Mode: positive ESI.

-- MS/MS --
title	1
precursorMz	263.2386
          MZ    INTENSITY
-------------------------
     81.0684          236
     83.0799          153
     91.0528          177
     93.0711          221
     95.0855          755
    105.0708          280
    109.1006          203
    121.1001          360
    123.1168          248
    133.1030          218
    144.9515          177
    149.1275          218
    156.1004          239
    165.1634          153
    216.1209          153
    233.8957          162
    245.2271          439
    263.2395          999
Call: Neutral losses: H2O to 245.2271. Ion formula C18H31O+; adduct and structure open. Retention time: 6.9 min.

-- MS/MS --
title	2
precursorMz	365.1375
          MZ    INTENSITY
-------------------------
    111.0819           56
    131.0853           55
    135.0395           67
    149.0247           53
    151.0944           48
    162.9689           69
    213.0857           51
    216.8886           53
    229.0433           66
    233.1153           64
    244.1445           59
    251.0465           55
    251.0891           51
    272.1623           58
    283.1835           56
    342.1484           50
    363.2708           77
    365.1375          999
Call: Tentative composition C20H22NaO5+. Retention time: 6.8 min.

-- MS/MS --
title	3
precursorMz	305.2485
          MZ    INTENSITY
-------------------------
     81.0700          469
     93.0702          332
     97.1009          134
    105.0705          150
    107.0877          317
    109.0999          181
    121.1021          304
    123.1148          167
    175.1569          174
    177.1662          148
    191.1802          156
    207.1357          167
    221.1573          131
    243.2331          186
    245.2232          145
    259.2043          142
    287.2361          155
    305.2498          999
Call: Ion formula C20H33O2+; adduct and structure open. Retention time: 6.8 min.

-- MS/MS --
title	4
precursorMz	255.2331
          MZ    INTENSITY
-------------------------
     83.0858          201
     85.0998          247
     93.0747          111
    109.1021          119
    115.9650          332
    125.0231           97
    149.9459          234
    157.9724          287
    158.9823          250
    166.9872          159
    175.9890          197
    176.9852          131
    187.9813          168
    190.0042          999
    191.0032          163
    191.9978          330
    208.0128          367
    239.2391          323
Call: Tentative composition C16H31O2+. Much of the strong signal is not assigned to this ion. Retention time: 6.7 min.

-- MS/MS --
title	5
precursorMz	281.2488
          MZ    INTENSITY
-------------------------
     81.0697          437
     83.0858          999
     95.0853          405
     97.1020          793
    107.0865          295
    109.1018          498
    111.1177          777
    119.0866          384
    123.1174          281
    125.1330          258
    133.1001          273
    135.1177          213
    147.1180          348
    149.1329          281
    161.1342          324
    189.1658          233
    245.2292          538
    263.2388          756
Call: Neutral losses: H2O to 263.2388. C18H33O2+; most likely C18H32O2 as [M+H]+. No structure assigned. Likely class: Fatty Acyls. Retention time: 6.9 min.

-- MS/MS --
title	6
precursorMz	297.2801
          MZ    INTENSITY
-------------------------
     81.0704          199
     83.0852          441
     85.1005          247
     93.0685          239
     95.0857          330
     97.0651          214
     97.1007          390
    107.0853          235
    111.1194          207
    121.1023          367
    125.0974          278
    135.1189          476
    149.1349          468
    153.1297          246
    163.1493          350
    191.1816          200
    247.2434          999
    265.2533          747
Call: Neutral losses: CH4O to 265.2533. A weak lead: FA 18:1 methyl ester, C19H36O2, [M+H]+. Retention time: 7.0 min.

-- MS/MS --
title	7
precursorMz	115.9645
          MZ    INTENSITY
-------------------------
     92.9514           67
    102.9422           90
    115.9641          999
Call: Reads as inorganic or metal-containing ion. A better scan would help confirm this. Retention time: 6.9 min.

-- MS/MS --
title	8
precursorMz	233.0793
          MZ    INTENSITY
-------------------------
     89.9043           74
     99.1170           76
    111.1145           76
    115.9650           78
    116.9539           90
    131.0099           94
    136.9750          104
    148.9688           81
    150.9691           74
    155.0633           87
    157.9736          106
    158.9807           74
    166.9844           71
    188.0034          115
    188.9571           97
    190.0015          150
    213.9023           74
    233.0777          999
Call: No confident formula. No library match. Retention time: 6.8 min.

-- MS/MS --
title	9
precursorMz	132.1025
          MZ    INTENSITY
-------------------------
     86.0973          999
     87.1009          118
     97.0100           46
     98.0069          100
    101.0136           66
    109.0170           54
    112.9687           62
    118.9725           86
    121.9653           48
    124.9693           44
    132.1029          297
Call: Neutral losses: CH2O2 to 86.0973. C6H14NO2+; most likely C6H13NO2 as [M+H]+. No structure assigned. Likely class: Carboxylic acids and derivatives. A better scan would help confirm this. Retention time: 6.8 min.
Candidates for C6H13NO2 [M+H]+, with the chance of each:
- Leucine, CC(C)CC(N)C(=O)O: 0.47
- Isoleucine, CCC(C)C(N)C(=O)O: 0.06
- not listed: 0.47

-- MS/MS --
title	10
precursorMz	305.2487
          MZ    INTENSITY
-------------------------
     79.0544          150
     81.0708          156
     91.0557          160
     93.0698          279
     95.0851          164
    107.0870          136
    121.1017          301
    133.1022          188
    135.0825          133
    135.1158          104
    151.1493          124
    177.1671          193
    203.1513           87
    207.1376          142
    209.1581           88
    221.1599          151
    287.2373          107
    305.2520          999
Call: Neutral losses: H2O to 287.2373. Fragments with one fitting formula: 133.1022 C10H13+, 121.1017 C9H13+, 93.0698 C7H9+. No confident formula. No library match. Retention time: 6.8 min.

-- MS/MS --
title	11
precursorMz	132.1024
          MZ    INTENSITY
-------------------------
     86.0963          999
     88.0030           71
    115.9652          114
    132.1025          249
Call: Neutral losses: CH2O2 to 86.0963. Tentatively Leucine, CC(C)CC(N)C(=O)O or a related isomer (C6H13NO2, [M+H]+). Likely class: Carboxylic acids and derivatives. Retention time: 6.8 min.
Candidates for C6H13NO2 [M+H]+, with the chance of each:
- Leucine, CC(C)CC(N)C(=O)O: 0.52
- Isoleucine, CCC(C)C(N)C(=O)O: 0.07
- not listed: 0.41

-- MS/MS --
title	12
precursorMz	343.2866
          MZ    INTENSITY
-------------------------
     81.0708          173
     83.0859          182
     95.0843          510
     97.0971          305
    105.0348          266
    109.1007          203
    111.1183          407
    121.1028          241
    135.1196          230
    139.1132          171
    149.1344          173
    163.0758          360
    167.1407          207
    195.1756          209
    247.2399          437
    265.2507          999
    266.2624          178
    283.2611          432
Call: Ion formula C20H39O4+; adduct and structure open. Retention time: 6.9 min.

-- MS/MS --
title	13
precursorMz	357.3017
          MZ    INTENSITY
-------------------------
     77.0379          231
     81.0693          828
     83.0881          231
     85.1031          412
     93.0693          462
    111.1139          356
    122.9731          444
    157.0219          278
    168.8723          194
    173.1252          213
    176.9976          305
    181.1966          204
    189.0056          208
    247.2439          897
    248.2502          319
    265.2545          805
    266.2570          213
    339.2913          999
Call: Neutral losses: H2O to 339.2913. C21H41O4+; most likely C21H40O4 as [M+H]+. No structure assigned. Much of the strong signal is not assigned to this ion. Retention time: 6.8 min.

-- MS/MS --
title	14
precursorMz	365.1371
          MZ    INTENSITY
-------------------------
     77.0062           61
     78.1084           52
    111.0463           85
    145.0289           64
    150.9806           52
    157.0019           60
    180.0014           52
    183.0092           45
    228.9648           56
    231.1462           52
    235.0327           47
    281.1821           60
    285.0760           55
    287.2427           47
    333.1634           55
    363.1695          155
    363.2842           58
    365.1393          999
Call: Tentative composition C20H22NaO5+. A better scan would help confirm this. Retention time: 6.8 min.

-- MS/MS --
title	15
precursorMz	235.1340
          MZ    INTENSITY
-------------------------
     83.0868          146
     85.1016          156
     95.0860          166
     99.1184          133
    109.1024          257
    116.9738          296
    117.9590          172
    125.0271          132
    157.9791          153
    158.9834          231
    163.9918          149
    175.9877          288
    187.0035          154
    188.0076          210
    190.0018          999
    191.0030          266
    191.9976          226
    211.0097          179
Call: Tentative composition C14H19O3+. The call may need more than this one scan. Much of the strong signal is not assigned to this ion. Retention time: 6.7 min.

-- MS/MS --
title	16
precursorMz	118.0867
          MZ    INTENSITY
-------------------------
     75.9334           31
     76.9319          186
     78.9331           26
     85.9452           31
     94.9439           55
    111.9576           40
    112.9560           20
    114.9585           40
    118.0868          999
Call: Ion formula C5H12NO2+; adduct and structure open. A better scan would help confirm this. Retention time: 6.9 min.

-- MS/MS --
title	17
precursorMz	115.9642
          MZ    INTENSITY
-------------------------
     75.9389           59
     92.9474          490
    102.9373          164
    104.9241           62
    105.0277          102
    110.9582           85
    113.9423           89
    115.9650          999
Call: Reads as inorganic or metal-containing ion. Retention time: 6.8 min.

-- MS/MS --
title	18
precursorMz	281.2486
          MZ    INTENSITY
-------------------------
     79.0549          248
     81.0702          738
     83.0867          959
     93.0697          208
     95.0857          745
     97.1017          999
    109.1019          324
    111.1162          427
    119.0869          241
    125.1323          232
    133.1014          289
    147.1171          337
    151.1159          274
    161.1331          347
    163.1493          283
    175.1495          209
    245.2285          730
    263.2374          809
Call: Neutral losses: H2O to 263.2374, 2 H2O to 245.2285. C18H33O2+; most likely C18H32O2 as [M+H]+. No structure assigned. Likely class: Fatty Acyls. Retention time: 6.9 min.

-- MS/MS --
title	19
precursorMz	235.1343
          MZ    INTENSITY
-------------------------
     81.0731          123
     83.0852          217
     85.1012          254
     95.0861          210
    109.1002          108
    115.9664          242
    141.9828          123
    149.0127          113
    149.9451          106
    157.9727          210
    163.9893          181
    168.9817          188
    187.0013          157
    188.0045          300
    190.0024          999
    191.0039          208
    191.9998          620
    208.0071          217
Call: Fragments with one fitting formula: 95.0861 C7H11+, 85.1012 C6H13+, 83.0852 C6H11+. No confident formula. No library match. Retention time: 6.7 min.

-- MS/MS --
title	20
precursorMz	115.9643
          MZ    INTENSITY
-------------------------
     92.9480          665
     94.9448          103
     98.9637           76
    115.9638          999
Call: Reads as inorganic or metal-containing ion. A better scan would help confirm this. Retention time: 6.8 min.

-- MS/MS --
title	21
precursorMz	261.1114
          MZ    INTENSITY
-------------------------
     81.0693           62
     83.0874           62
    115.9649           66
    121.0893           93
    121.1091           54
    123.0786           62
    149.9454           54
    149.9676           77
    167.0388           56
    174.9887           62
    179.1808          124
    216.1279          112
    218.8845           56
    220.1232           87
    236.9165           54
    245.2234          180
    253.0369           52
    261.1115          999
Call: Tentative composition C13H18NaO4+. A better scan would help confirm this. Retention time: 6.9 min.

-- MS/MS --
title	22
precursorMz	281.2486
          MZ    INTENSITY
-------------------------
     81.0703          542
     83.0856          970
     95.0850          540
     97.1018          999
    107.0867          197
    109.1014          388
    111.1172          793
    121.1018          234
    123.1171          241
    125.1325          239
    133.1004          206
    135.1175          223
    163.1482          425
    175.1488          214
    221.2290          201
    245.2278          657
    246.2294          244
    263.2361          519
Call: Neutral losses: 2 H2O to 245.2278. C18H33O2+; most likely C18H32O2 as [M+H]+. No structure assigned. Likely class: Fatty Acyls. Retention time: 6.9 min.

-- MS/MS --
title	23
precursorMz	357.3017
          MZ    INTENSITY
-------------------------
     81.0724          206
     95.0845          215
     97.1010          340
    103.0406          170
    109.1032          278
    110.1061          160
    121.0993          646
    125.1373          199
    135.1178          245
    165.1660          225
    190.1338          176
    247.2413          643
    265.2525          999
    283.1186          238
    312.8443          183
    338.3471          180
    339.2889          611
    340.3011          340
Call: C21H41O4+; most likely C21H40O4 as [M+H]+. No structure assigned. Much of the strong signal is not assigned to this ion. Retention time: 6.8 min.

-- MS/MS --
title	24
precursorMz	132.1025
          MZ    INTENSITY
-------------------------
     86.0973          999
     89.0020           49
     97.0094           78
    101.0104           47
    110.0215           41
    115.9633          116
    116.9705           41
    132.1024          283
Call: Neutral losses: CH2O2 to 86.0973. Tentatively Leucine, CC(C)CC(N)C(=O)O or a related isomer (C6H13NO2, [M+H]+). Likely class: Carboxylic acids and derivatives. Retention time: 6.7 min.
Candidates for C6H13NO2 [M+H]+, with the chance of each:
- Leucine, CC(C)CC(N)C(=O)O: 0.52
- Isoleucine, CCC(C)C(N)C(=O)O: 0.07
- not listed: 0.41

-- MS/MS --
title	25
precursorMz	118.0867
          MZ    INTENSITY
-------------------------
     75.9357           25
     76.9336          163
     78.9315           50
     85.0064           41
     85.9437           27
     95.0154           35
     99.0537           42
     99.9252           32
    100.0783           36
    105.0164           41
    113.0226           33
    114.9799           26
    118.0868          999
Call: Ion formula C5H12NO2+; adduct and structure open. Retention time: 6.7 min.

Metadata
Sample origin: Homo sapiens
Acquired on: maXis
Recent antibiotic use: <6 months
Clinical group: rotavirus vaccine non-responder
Material: stool
Extract: ethanol extraction
Study: CMI - UVA Fecal Metabolomics 10.11.2018
Repository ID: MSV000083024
